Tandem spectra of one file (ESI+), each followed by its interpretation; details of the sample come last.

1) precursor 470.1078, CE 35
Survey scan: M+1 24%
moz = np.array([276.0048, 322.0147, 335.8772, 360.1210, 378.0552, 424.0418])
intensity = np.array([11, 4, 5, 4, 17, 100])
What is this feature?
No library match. Formula candidates: C15H24N3O12S+, score 0.21. RT = 1275 s

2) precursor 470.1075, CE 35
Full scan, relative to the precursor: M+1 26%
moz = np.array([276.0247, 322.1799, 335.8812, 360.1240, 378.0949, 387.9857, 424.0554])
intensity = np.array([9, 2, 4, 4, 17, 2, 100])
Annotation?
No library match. Formula candidates: C15H24N3O12S+, score 0.34. RT = 1299 s

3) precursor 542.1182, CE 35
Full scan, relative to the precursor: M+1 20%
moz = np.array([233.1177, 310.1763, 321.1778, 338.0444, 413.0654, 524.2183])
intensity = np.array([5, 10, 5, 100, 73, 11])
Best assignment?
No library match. Formula candidates: C18H29N3O12PS+, score 0.17. RT = 1495 s

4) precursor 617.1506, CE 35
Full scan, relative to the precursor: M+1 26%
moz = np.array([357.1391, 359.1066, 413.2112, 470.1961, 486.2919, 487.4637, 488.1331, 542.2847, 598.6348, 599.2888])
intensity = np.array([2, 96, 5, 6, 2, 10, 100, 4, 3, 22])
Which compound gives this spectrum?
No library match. Formula candidates: C29H29O15+, score 0.69. The first would be C29H28O15 as [M+H]+. RT = 1258 s

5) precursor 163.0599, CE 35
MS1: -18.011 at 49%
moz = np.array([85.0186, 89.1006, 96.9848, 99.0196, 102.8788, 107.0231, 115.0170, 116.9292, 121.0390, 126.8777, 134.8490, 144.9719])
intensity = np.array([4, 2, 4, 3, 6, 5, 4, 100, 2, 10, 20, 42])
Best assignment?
Best ion formula, uncertain: C6H11O5+. This ion alone may not settle the call. Much of the strong signal is not assigned to this ion. RT = 1179 s

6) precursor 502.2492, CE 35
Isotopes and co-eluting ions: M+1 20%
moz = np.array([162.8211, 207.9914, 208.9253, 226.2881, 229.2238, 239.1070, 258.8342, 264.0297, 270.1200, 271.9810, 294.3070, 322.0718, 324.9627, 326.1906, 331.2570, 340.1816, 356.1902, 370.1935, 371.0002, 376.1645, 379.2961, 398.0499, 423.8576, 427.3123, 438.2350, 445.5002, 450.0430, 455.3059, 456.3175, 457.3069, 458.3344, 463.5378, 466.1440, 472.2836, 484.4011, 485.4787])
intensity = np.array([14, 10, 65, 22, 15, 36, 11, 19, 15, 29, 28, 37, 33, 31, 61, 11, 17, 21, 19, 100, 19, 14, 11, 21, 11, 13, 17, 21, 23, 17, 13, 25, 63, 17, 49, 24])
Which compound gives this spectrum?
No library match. No formula scored well. Losses from the precursor: CH2O2 + H2O to 438.2350, C6H10O4 to 356.1902. RT = 1420 s

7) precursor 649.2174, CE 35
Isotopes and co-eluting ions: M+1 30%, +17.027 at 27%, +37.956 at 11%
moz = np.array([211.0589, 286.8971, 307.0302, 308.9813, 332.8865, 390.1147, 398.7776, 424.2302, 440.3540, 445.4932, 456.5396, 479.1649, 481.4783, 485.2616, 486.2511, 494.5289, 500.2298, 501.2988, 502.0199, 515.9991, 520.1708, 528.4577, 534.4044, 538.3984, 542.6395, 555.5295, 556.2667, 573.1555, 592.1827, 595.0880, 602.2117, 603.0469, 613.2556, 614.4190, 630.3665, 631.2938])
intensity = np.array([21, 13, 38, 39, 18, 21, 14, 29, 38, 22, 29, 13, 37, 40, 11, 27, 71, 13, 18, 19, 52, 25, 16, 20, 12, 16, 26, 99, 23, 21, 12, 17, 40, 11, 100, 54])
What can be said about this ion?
Best ion formula, uncertain: C24H41O20+. A better scan would help confirm this. Much of the strong signal is not assigned to this ion. RT = 1490 s

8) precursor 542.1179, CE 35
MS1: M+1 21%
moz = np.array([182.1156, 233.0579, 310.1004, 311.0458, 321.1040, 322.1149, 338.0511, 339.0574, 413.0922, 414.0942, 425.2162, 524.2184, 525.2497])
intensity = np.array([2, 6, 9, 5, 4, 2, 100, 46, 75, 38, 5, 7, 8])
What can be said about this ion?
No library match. Formula candidates: C24H26NNaO10P+, score 0.22. RT = 1451 s

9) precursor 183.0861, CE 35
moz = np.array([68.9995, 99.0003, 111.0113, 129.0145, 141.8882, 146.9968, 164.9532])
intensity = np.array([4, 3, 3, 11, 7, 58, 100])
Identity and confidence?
Best ion formula, uncertain: C6H15O6+. Much of the strong signal is not assigned to this ion. RT = 1174 s

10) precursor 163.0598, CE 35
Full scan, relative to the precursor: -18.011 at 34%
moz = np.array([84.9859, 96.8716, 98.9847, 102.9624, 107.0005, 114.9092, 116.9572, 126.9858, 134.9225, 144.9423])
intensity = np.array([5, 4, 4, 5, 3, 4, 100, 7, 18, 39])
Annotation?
Best ion formula, uncertain: C6H11O5+. This ion alone may not settle the call. Much of the strong signal is not assigned to this ion. RT = 1175 s

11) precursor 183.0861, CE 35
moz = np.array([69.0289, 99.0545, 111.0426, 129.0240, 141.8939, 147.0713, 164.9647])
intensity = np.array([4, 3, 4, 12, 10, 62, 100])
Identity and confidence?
Best ion formula, uncertain: C6H15O6+. Much of the strong signal is not assigned to this ion. RT = 1202 s

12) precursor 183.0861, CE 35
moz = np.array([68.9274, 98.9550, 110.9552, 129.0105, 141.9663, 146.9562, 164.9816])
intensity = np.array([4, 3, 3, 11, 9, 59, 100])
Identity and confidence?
Reads as inorganic or metal-containing ion. A better scan would help confirm this. Confidence 0.78. RT = 1204 s

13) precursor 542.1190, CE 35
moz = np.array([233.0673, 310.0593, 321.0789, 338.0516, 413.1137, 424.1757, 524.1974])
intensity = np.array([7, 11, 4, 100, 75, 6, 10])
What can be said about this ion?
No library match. Formula candidates: C28H20N3O9+, score 0.11. RT = 1431 s

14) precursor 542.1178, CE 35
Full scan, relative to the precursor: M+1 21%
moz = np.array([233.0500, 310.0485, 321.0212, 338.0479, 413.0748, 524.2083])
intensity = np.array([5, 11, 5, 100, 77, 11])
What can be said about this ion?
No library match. Formula candidates: C24H26NNaO10P+, score 0.16. Losses from the precursor: C5H7NO3 to 413.0748. RT = 1464 s

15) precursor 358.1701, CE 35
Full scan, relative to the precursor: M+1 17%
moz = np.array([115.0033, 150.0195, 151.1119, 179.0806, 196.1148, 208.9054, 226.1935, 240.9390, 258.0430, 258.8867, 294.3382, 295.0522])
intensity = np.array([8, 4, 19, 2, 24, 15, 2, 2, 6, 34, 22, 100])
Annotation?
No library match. No formula scored well. RT = 1490 s

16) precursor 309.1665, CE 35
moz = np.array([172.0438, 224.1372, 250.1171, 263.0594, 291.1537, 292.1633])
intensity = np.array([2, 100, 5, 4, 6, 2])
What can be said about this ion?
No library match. Formula candidates: C12H25N2O7+, score 0.39. RT = 1475 s

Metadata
Listed for the study as a whole: Petroselinum crispum, blank sample
Mass spectrometer: LTQ-FT (Thermo Fisher Scientific)
This injection: organism: Petroselinum crispum; treatment: cultivation shelf grown, 34S labeled; tissue: shoot
Study: LC-MS analysis of parsley
